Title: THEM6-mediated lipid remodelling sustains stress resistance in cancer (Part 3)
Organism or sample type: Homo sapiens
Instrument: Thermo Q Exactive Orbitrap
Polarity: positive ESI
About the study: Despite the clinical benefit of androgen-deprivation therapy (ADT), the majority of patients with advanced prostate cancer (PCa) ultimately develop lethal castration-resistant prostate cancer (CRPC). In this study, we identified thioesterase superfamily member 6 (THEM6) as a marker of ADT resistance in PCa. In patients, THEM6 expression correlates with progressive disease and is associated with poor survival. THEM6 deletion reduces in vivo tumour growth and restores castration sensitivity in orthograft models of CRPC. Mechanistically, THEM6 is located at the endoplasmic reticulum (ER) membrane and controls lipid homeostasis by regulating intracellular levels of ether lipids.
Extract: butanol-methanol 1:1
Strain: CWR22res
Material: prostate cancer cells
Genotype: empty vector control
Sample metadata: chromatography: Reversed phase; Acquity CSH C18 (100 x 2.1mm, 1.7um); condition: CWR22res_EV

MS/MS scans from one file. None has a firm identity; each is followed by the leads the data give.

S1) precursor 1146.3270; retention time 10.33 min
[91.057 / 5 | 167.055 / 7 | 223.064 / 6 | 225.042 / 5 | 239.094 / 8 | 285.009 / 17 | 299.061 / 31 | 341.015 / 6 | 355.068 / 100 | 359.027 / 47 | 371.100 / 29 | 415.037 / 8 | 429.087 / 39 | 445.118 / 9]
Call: Likely siloxane background ion.

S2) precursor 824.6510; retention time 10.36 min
[184.073 / 100 C5H15NO4P+ | 824.652 / 8 C48H91NO7P+ precursor]
Call: C48H91NO7P+; most likely C48H90NO7P as [M+H]+. No structure assigned.

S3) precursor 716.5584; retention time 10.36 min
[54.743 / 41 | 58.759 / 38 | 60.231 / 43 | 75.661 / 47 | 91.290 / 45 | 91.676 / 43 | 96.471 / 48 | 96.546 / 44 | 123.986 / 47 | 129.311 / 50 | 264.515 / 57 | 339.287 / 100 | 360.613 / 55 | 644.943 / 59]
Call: The ion is C40H79NO7P+. Some main peaks are unassigned, so the spectrum may be mixed.

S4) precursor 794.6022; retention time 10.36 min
[70.057 / 21 | 86.889 / 23 | 90.084 / 24 | 146.981 / 38 C2H5NaO4P+ | 467.386 / 25 | 505.236 / 28 | 716.721 / 25 | 735.057 / 26 | 735.529 / 100 C41H77NaO7P+ loss of C3H9N | 794.597 / 53 C44H86NNaO7P+ precursor]
Call: A weak lead: PC O-36:2, C44H86NO7P, [M+Na]+.

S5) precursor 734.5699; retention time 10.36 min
[57.070 / 4 C4H9+ | 71.085 / 9 C5H11+ | 85.101 / 5 C6H13+ | 184.073 / 33 C5H15NO4P+ | 313.273 / 100 C19H37O3+ | 537.522 / 57 C35H69O3+ | 593.551 / 26]
Call: Tentative composition C40H81NO8P+. This ion alone may not settle the call.

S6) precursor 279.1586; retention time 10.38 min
[57.070 / 20 C4H9+ | 149.023 / 100 C8H5O3+]
Call: [M+H]+ of C16H22O4; a weak lead is Dibutyl phthalate, CCCCOC(=O)c1ccccc1C(=O)OCCCC or something close to it.
Structure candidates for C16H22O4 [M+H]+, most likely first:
0.55 Dibutyl phthalate, CCCCOC(=O)c1ccccc1C(=O)OCCCC
0.11 Diisobutyl phthalate, CC(C)COC(=O)c1ccccc1C(=O)OCC(C)C
0.34 not listed

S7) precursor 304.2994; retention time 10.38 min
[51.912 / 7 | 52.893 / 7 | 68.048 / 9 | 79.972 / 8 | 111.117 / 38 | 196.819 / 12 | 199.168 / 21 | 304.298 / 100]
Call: Tentative composition C21H38N+.

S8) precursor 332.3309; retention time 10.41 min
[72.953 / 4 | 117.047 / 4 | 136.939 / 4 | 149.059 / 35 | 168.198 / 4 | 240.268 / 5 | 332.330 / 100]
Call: Tentative composition C23H42N+.

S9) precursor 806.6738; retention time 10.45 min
[68.965 / 9 | 84.917 / 7 | 140.018 / 8 | 184.073 / 100 C5H15NO4P+ | 207.160 / 9 | 748.615 / 23]
Call: Likely the lipid SM 39:1;O3 (C44H89N2O7P, [M+NH4]+).

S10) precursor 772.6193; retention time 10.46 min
[184.073 / 100 C5H15NO4P+ | 772.617 / 7 C44H87NO7P+ precursor]
Call: C44H87NO7P+; most likely C44H86NO7P as [M+H]+. No structure assigned.

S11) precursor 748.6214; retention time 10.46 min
[184.073 / 100 C5H15NO4P+ | 748.618 / 7 C42H87NO7P+ precursor]
Call: Likely the lipid PC O-34:0 (C42H86NO7P, [M+H]+).

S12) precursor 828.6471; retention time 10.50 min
[84.956 / 4 | 144.166 / 5 | 170.184 / 4 | 184.073 / 100 C5H15NO4P+ | 240.924 / 11 | 486.284 / 5 | 728.495 / 5 | 828.640 / 7 C47H91NO8P+ precursor]
Call: Tentative composition C47H91NO8P+. Likely class: Glycerophospholipids.

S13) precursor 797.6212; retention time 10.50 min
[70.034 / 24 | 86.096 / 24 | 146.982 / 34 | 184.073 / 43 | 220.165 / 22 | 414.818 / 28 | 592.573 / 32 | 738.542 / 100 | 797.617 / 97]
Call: Tentative composition C44H88NNaO7P+. The selected precursor is its M+1 isotope peak.

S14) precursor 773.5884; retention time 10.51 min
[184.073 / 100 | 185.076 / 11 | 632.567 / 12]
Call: The ion is C43H83NO8P+. The selected precursor is its M+1 isotope peak.

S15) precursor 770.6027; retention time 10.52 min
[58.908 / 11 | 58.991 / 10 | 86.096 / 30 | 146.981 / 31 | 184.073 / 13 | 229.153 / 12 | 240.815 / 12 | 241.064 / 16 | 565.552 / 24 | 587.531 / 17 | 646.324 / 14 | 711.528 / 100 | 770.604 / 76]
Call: Neutral losses: C3H9N to 711.528. Formula: undetermined. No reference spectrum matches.

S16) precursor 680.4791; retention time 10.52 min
[81.109 / 10 | 191.236 / 11 | 211.792 / 11 | 414.822 / 15 | 495.262 / 20 | 534.543 / 16 | 551.327 / 84 C34H48O4P+ | 607.388 / 100 C38H56O4P+ loss of C4H11N | 663.450 / 71 C42H64O4P+ loss of NH3]
Call: [M+NH4]+ of C42H63O4P, probably Tris(2,4-di-tert-butylphenyl)phosphate, CC(C)(C)c1ccc(OP(=O)(Oc2ccc(C(C)(C)C)cc2C(C)(C)C)Oc2ccc(C(C)(C)C)cc2C(C)(C)C)c(C(C)(C)C)c1.
Structure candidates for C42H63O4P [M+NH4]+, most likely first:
0.70 Tris(2,4-di-tert-butylphenyl)phosphate, CC(C)(C)c1ccc(OP(=O)(Oc2ccc(C(C)(C)C)cc2C(C)(C)C)Oc2ccc(C(C)(C)C)cc2C(C)(C)C)c(C(C)(C)C)c1
0.04 tris(3,5-ditert-butylphenyl) phosphate, CC(C)(C)c1cc(OP(=O)(Oc2cc(C(C)(C)C)cc(C(C)(C)C)c2)Oc2cc(C(C)(C)C)cc(C(C)(C)C)c2)cc(C(C)(C)C)c1
0.26 not listed

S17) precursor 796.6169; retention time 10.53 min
[57.070 / 8 C4H9+ | 71.086 / 7 C5H11+ | 86.096 / 36 C5H12N+ | 102.883 / 4 | 146.981 / 28 C2H5NaO4P+ | 184.074 / 8 | 428.859 / 6 | 578.427 / 5 C32H62NNaO4P+ | 591.568 / 29 | 613.553 / 15 | 737.544 / 100 C41H79NaO7P+ loss of C3H9N | 796.615 / 69 C44H88NNaO7P+ precursor]
Call: Tentative composition C44H88NNaO7P+.

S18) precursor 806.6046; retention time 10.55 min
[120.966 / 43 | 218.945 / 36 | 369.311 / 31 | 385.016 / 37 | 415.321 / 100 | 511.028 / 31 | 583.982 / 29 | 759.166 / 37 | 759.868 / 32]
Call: Tentative composition C47H85NO7P+. Some main peaks are unassigned, so the spectrum may be mixed.

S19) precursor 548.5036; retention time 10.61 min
[107.049 / 65 C7H7O+ | 149.059 / 100 C9H9O2+ | 163.111 / 7 C11H15O+ | 167.070 / 39 C9H11O3+ | 176.178 / 6 | 294.806 / 6 | 355.165 / 6 | 419.351 / 36 C27H47O3+ | 528.192 / 8 | 538.990 / 6]
Call: [M+NH4]+ of C35H62O3; probably Irganox 1076, CCCCCCCCCCCCCCCCCCOC(=O)CCc1cc(C(C)(C)C)c(O)c(C(C)(C)C)c1 or a near isomer. Likely class: Fatty Acyls.
Structure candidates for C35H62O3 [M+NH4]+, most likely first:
0.71 Irganox 1076, CCCCCCCCCCCCCCCCCCOC(=O)CCc1cc(C(C)(C)C)c(O)c(C(C)(C)C)c1
0.05 octadecyl 3-(2,3-ditert-butyl-4-hydroxyphenyl)propanoate, CCCCCCCCCCCCCCCCCCOC(=O)CCc1ccc(O)c(C(C)(C)C)c1C(C)(C)C
0.24 not listed

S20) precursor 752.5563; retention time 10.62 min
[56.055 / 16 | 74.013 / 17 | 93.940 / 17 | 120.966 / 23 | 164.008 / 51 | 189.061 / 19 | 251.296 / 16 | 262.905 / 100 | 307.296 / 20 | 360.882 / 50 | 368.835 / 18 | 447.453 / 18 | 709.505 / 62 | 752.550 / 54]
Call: Tentative composition C41H80NNaO7P+. Some main peaks are unassigned, so the spectrum may be mixed.

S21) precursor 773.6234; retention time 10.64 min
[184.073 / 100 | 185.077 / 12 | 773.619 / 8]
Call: Likely the lipid PC O-36:2 (C44H86NO7P, [M+H]+). The selected precursor is its M+1 isotope peak.

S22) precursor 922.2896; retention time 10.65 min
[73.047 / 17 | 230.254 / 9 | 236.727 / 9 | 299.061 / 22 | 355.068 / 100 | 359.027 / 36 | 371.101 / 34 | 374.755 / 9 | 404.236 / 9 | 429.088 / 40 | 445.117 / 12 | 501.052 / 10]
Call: Likely siloxane background ion.

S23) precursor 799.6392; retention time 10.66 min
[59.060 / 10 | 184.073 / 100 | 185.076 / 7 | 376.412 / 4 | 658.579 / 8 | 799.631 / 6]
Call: Likely the lipid PC O-38:3 (C46H88NO7P, [M+H]+). The selected precursor is its M+1 isotope peak.

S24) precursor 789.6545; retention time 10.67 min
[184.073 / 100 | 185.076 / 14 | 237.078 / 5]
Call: Lipid PC O-37:1 (C45H90NO7P, [M+H]+); chains and positions are not fixed. The selected precursor is its M+1 isotope peak.

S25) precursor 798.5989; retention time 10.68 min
[59.060 / 5 | 184.073 / 100 C5H15NO4P+ | 657.580 / 8 C43H77O4+]
Call: Tentative composition C45H85NO8P+.

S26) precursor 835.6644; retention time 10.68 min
[76.984 / 13 | 84.117 / 13 | 86.096 / 21 C5H12N+ | 157.903 / 16 | 206.247 / 14 | 217.926 / 15 | 265.318 / 15 | 605.421 / 18 | 652.595 / 92 C42H79NNaO2+ | 706.755 / 18 | 751.983 / 17 | 776.592 / 100 C44H84NNaO6P+ loss of C3H9N | 801.880 / 18 | 835.664 / 68 C47H93N2NaO6P+ precursor]
Call: Likely the lipid SM 42:2;O2 (C47H93N2O6P, [M+Na]+). This ion alone may not settle the call.

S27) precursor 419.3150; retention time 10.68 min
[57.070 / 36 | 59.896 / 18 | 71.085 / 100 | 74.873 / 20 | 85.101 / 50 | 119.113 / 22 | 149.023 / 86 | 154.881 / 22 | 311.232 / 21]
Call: Ranked ion formulas (unconfirmed): C26H43O4+, score 0.67. If right, neutral C26H42O4, [M+H]+. Under C26H43O4+: main product ions: 149.023 C8H5O3+, 85.101 C6H13+, 71.085 C5H11+, 57.070 C4H9+. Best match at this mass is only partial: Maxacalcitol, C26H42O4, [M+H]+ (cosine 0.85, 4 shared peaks).

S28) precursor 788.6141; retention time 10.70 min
[184.073 / 100 C5H15NO4P+]
Call: Likely the lipid PC 36:1 (C44H86NO8P, [M+H]+).

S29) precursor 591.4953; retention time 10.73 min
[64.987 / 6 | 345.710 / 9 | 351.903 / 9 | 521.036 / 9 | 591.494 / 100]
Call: The ion is C35H68NaO5+. This ion alone may not settle the call.
